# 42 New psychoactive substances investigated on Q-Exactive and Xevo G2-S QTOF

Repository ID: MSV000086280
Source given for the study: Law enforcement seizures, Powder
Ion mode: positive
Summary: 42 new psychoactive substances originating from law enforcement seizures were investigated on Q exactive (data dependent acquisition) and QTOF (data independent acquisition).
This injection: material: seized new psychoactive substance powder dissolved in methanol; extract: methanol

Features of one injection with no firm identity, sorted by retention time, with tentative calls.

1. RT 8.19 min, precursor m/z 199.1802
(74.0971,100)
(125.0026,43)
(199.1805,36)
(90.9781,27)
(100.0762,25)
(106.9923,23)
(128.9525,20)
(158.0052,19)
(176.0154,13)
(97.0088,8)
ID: Likely formula C11H22N2O ([M+H]+, ion C11H23N2O+).

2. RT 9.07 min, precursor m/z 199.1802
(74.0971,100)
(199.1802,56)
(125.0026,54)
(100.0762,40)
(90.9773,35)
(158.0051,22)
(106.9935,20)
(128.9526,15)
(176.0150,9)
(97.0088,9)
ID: Likely formula C11H22N2O ([M+H]+, ion C11H23N2O+).

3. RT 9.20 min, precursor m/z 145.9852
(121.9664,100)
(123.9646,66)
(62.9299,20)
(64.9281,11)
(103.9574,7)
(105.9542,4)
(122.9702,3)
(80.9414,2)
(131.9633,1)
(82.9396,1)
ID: Likely inorganic or metal-containing ion. Estimated probability 0.80.

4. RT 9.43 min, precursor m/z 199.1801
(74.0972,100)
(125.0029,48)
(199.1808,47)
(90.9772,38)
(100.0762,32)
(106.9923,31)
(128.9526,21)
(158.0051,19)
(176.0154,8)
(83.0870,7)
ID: Likely formula C11H22N2O ([M+H]+, ion C11H23N2O+).

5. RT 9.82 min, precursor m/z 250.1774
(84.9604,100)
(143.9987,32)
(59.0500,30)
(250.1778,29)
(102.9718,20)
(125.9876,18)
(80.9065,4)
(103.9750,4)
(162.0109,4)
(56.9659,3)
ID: Ion formula probably C13H25NNaO2+. Another ion of the same compound would help confirm this. Much of the strong signal is not assigned to this ion.

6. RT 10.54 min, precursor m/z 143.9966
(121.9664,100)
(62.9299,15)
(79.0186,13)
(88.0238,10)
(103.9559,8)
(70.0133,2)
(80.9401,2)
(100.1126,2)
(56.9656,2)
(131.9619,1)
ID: Likely inorganic or metal-containing ion. A better scan would help confirm this. Estimated probability 0.75.

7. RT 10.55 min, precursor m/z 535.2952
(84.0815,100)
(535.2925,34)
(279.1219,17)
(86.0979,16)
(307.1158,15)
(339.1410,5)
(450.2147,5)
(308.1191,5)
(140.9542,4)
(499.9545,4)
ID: By mass alone: 86.0979 C5H12N+, 84.0815 C5H10N+. Commonly read as 86.0979 (leucine or isoleucine immonium), 84.0815 (lysine or pipecolate immonium), though other structures fit. No confident formula. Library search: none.

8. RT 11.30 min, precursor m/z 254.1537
(254.1542,100) [precursor]
(86.0972,85) [C5H12N+]
(192.0834,36)
(193.0906,33)
(141.0717,30) [C11H9+]
(252.1046,11)
(69.0710,10) [C5H9+]
(112.0772,9) [C6H10NO+]
(109.1028,9) [C8H13+]
(220.0780,8)
ID: Likely formula C17H19NO ([M+H]+, ion C17H20NO+). Estimated probability 0.74.
Ranked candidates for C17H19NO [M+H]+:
- 2-naphthalen-2-yl-1-piperidin-1-ylethanone, O=C(Cc1ccc2ccccc2c1)N1CCCCC1: 0.30
- 1-(2-methylpyrrolidin-1-yl)-2-naphthalen-2-ylethanone, CC1CCCN1C(=O)Cc1ccc2ccccc2c1: 0.17
- 2-naphthalen-1-yl-1-piperidin-1-ylethanone, O=C(Cc1cccc2ccccc12)N1CCCCC1: 0.07
- other: 0.46

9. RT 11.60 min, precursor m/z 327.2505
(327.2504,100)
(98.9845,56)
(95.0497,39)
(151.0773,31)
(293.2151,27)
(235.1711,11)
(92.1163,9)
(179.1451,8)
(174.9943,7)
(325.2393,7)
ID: No confident formula. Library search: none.

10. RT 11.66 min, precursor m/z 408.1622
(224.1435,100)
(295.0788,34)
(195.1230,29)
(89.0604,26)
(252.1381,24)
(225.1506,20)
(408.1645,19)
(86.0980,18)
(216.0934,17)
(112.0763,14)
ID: By mass alone: 89.0604 C4H9O2+, 86.0980 C5H12N+. Commonly read as 89.0604 (polyethylene glycol unit), 86.0980 (leucine or isoleucine immonium), though other structures fit. Formula candidates: C18H27NNaO8+, score 0.11. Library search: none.

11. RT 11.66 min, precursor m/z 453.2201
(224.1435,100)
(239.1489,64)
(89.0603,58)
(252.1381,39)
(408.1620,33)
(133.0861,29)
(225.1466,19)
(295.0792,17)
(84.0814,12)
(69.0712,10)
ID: Neutral losses: C2H7N to 408.1620. By mass alone: 89.0603 C4H9O2+, 84.0814 C5H10N+, 69.0712 C5H9+. Commonly read as 89.0603 (polyethylene glycol unit), though other structures fit. No confident formula. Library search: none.

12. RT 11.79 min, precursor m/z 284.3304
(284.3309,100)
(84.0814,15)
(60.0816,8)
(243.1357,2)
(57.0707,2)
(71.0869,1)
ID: Ion formula C19H42N+; adduct and structure open.

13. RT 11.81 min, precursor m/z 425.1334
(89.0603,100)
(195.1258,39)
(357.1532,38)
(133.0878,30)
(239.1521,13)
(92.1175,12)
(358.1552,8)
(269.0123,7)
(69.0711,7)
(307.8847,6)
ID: By mass alone: 89.0603 C4H9O2+, 69.0711 C5H9+. Commonly read as 89.0603 (polyethylene glycol unit), though other structures fit. No confident formula. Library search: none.

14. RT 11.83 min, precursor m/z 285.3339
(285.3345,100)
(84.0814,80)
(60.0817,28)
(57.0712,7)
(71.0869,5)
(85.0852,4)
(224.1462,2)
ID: Ion formula probably C19H42N+. The selected precursor is its M+1 isotope peak.

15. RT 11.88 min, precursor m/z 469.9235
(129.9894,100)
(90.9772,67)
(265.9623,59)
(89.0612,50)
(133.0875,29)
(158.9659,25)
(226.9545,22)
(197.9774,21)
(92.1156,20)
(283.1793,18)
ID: By mass alone: 89.0612 C4H9O2+. Commonly read as 89.0612 (polyethylene glycol unit), though other structures fit. No confident formula. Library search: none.
